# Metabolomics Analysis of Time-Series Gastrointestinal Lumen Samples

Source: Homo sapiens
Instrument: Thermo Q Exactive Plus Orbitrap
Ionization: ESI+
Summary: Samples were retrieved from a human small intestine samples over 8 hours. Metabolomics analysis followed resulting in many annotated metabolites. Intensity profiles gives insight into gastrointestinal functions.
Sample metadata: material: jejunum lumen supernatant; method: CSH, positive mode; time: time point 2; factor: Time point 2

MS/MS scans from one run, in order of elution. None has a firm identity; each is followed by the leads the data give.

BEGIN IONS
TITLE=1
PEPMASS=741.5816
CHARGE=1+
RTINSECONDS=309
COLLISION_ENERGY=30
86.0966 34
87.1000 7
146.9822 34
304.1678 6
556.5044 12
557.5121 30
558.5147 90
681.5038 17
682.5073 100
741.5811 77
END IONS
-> Tentative composition C40H81N2NaO6P+. The selected precursor is its M+2 isotope peak.

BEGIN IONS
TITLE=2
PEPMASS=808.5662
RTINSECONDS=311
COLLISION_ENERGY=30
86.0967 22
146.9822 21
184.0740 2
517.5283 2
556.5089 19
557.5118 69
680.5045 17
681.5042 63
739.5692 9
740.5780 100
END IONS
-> Tentative composition C44H82NNaO8P+. The selected precursor is its M+2 isotope peak.

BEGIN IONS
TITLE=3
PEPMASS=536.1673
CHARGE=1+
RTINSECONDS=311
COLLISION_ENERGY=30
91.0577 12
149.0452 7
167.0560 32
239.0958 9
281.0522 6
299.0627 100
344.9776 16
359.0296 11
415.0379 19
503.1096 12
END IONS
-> Reads as siloxane background ion.

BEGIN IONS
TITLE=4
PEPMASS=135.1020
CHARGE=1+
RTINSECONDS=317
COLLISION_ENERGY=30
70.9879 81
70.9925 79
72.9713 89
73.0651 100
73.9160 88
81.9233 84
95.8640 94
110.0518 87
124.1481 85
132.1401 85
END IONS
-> Tentative composition C6H15O3+. Much of the strong signal is not assigned to this ion.

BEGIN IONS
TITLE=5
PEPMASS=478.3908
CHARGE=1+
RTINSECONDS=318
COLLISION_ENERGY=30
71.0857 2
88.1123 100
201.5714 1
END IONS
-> Tentative composition C29H52NO4+.
Assigned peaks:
88.1123 = C5H14N+

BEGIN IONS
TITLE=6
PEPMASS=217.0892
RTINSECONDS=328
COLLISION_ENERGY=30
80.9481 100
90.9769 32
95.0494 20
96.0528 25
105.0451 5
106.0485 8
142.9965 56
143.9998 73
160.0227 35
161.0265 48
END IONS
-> Losses from the precursor: C4H8 to 161.0265. By mass alone: 95.0494 C6H7O+.

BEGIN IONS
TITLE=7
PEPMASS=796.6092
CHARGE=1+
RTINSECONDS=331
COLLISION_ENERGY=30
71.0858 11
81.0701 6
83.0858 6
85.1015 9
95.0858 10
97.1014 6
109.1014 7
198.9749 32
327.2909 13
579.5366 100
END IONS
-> By mass alone: 109.1014 C8H13+, 97.1014 C7H13+, 95.0858 C7H11+, 85.1015 C6H13+, 83.0858 C6H11+, 81.0701 C6H9+, 71.0858 C5H11+.

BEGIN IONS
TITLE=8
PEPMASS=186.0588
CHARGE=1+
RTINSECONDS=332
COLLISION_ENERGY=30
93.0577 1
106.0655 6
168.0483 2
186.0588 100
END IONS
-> Tentative composition C8H12NO2S+. The call may need more than this one scan.
Assigned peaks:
186.0588 = precursor
168.0483 = C8H10NOS+
106.0655 = C7H8N+
93.0577 = C6H7N+•

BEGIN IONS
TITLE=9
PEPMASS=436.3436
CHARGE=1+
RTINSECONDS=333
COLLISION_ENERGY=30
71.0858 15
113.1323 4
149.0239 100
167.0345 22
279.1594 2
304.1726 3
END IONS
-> Likely formula C26H42O4 ([M+NH4]+, ion C26H46NO4+). Likely class: Benzene and substituted derivatives.
Chance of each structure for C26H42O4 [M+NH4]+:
Dinonyl phthalate, CCCCCCCCCOC(=O)c1ccccc1C(=O)OCCCCCCCCC, p=0.11
Octyl decyl phthalate, CCCCCCCCCCOC(=O)c1ccccc1C(=O)OCCCCCCCC, p=0.05
1-O-heptyl 2-O-undecyl benzene-1,2-dicarboxylate, CCCCCCCCCCCOC(=O)c1ccccc1C(=O)OCCCCCCC, p=0.04
bis(2-ethylheptyl) benzene-1,2-dicarboxylate, CCCCCC(CC)COC(=O)c1ccccc1C(=O)OCC(CC)CCCCC, p=0.03
something else, p=0.77
Assigned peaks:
167.0345 = C8H7O4+
149.0239 = C8H5O3+
113.1323 = C8H17+
71.0858 = C5H11+

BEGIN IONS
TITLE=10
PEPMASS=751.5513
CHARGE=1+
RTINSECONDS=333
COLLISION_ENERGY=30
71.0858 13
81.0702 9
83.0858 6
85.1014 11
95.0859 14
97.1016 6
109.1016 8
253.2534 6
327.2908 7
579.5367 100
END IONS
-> Tentative composition C40H80O10P+.
Assigned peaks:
579.5367 = C37H71O4+
327.2908 = C20H39O3+
253.2534 = C17H33O+
109.1016 = C8H13+
97.1016 = C7H13+
95.0859 = C7H11+
85.1014 = C6H13+
83.0858 = C6H11+
81.0702 = C6H9+
71.0858 = C5H11+

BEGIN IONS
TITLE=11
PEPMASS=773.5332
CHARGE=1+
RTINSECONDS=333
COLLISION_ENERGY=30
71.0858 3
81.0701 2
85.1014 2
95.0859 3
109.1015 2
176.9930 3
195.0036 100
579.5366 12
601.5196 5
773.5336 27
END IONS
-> Tentative composition C40H79NaO10P+.
Assigned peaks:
773.5336 = precursor
579.5366 = C37H71O4+
195.0036 = C3H9NaO6P+

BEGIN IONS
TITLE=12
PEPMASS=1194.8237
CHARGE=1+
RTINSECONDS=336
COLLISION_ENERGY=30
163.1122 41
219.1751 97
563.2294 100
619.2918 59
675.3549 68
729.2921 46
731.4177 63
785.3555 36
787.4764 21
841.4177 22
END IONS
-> Tentative composition C73H112NO12+.
Assigned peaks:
841.4177 = C49H61O12+
785.3555 = C45H53O12+
731.4177 = C44H59O9+
729.2921 = C41H45O12+
675.3549 = C40H51O9+
219.1751 = C15H23O+
163.1122 = C11H15O+

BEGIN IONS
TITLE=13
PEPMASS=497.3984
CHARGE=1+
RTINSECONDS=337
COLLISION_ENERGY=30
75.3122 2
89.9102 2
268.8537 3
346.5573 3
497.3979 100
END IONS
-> Ion formula C31H54NaO3+; adduct and structure open. Another ion of the same compound would help confirm this.

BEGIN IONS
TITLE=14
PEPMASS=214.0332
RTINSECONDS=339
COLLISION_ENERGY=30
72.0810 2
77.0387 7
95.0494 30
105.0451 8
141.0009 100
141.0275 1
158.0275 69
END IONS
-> Unassigned. The spectrum may be mixed.

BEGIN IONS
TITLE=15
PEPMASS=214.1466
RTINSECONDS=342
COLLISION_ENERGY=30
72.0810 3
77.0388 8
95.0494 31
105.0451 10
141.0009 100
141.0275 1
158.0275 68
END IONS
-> Unassigned. The spectrum may be mixed.

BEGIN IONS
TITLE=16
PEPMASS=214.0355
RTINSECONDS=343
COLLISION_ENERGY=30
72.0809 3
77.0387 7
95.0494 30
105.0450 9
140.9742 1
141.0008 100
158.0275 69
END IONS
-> Unknown. The spectrum may be mixed.

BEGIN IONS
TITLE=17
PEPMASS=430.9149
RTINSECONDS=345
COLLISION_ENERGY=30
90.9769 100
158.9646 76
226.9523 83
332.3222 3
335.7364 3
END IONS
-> Reads as inorganic or metal-containing ion.

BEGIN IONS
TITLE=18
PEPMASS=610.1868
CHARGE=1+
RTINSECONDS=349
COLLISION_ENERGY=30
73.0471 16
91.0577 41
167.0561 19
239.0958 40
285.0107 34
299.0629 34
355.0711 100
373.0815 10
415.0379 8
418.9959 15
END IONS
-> Reads as siloxane background ion.

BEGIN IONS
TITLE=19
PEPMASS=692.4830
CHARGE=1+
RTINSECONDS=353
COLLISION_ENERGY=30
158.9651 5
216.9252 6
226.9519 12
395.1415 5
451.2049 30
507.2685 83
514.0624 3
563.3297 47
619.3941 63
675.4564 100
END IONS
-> Losses from the precursor: NH3 to 675.4564.

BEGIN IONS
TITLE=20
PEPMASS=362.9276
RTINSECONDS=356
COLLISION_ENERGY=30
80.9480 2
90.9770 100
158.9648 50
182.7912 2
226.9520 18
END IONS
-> Reads as inorganic or metal-containing ion.

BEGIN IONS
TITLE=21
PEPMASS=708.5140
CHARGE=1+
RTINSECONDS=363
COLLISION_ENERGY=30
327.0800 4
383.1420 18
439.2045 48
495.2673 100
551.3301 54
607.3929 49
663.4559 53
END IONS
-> Losses from the precursor: C2H7N to 663.4559. Candidate ion formulas, none certain: C44H71NO4P+ 0.33.

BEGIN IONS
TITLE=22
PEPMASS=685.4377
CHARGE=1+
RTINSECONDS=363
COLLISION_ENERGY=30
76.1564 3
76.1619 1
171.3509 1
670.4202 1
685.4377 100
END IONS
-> Ion formula C42H63NaO4P+; adduct and structure open. Another ion of the same compound would help confirm this.

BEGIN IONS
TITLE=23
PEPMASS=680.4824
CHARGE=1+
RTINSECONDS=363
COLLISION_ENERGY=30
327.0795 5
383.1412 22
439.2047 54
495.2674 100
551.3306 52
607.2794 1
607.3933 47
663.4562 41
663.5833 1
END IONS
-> Likely Tris(2,4-di-tert-butylphenyl)phosphate, CC(C)(C)c1ccc(OP(=O)(Oc2ccc(C(C)(C)C)cc2C(C)(C)C)Oc2ccc(C(C)(C)C)cc2C(C)(C)C)c(C(C)(C)C)c1 (C42H63O4P, [M+NH4]+). Likely class: Organic phosphoric acids and derivatives.
Chance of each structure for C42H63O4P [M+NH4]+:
Tris(2,4-di-tert-butylphenyl)phosphate, CC(C)(C)c1ccc(OP(=O)(Oc2ccc(C(C)(C)C)cc2C(C)(C)C)Oc2ccc(C(C)(C)C)cc2C(C)(C)C)c(C(C)(C)C)c1, p=0.84
something else, p=0.16
Assigned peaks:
663.4562 = C42H64O4P+
607.3933 = C38H56O4P+
551.3306 = C34H48O4P+
495.2674 = C30H40O4P+
439.2047 = C26H32O4P+
383.1412 = C22H24O4P+
327.0795 = C18H16O4P+

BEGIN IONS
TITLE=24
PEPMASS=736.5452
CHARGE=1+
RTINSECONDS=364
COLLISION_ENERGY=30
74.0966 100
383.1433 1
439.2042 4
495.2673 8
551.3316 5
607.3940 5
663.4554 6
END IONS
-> By mass alone: 74.0966 C4H12N+. Candidate ion formulas, none certain: C46H75NO4P+ 0.38.

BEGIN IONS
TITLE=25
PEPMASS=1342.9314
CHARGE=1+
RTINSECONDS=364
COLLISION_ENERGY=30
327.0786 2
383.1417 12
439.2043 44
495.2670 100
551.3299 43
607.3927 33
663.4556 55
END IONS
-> Likely formula C42H63O4P ([2M+NH4]+, ion C84H130NO8P2+). Another ion of the same compound would help confirm this.
Assigned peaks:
495.2670 = C30H40O4P+
439.2043 = C26H32O4P+
383.1417 = C22H24O4P+

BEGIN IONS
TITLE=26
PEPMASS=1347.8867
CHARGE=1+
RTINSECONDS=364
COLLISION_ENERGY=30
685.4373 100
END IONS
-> Ion formula C84H126NaO8P2+; adduct and structure open. Another ion of the same compound would help confirm this. Much of the strong signal is not assigned to this ion.

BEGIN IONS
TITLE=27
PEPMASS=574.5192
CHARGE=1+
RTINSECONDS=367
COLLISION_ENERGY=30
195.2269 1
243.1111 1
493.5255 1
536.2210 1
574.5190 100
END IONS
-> Ion formula C35H69NNaO3+; adduct and structure open. Another ion of the same compound would help confirm this.

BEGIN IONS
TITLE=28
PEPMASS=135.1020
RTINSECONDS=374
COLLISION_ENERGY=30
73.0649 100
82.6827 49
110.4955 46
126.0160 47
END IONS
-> Ion formula C6H15O3+; adduct and structure open. A better scan would help confirm this. Much of the strong signal is not assigned to this ion.

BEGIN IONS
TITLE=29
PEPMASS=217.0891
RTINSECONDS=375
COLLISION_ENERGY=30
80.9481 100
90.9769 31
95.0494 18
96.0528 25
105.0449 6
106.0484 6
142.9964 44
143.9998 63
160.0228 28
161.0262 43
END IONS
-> Losses from the precursor: C4H8 to 161.0262. By mass alone: 95.0494 C6H7O+. The spectrum may be mixed.

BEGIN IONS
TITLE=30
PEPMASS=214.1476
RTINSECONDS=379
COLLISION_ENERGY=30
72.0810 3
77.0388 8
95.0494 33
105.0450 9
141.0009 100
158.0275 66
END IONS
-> Unknown. The spectrum may be mixed.

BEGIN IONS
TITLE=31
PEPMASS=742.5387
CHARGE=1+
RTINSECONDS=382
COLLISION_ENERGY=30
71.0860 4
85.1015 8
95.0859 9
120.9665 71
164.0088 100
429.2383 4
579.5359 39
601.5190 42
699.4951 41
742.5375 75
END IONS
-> A weak lead: PE 34:0, C39H78NO8P, [M+Na]+.
Assigned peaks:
742.5375 = precursor
699.4951 = C37H73NaO8P+
601.5190 = C37H70NaO4+
579.5359 = C37H71O4+
429.2383 = C20H39NaO6P+
164.0088 = C2H8NNaO4P+
95.0859 = C7H11+
85.1015 = C6H13+

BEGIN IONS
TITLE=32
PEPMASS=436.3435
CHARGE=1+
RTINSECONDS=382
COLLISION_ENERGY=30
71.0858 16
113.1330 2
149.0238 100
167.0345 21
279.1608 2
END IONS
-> Likely formula C26H42O4 ([M+NH4]+, ion C26H46NO4+). Likely class: Benzene and substituted derivatives.
Chance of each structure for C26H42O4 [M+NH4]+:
Dinonyl phthalate, CCCCCCCCCOC(=O)c1ccccc1C(=O)OCCCCCCCCC, p=0.11
Octyl decyl phthalate, CCCCCCCCCCOC(=O)c1ccccc1C(=O)OCCCCCCCC, p=0.05
1-O-heptyl 2-O-undecyl benzene-1,2-dicarboxylate, CCCCCCCCCCCOC(=O)c1ccccc1C(=O)OCCCCCCC, p=0.04
bis(2-ethylheptyl) benzene-1,2-dicarboxylate, CCCCCC(CC)COC(=O)c1ccccc1C(=O)OCC(CC)CCCCC, p=0.03
something else, p=0.77
Assigned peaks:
167.0345 = C8H7O4+
149.0238 = C8H5O3+
71.0858 = C5H11+

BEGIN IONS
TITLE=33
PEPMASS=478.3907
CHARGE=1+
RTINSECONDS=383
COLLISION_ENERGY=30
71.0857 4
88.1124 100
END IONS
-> Tentative composition C29H52NO4+.
Assigned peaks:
88.1124 = C5H14N+

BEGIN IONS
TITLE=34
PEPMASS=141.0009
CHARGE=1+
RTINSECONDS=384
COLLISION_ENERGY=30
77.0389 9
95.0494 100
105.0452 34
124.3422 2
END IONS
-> Ion formula C6H5O2S+; adduct and structure open. Much of the strong signal is not assigned to this ion.
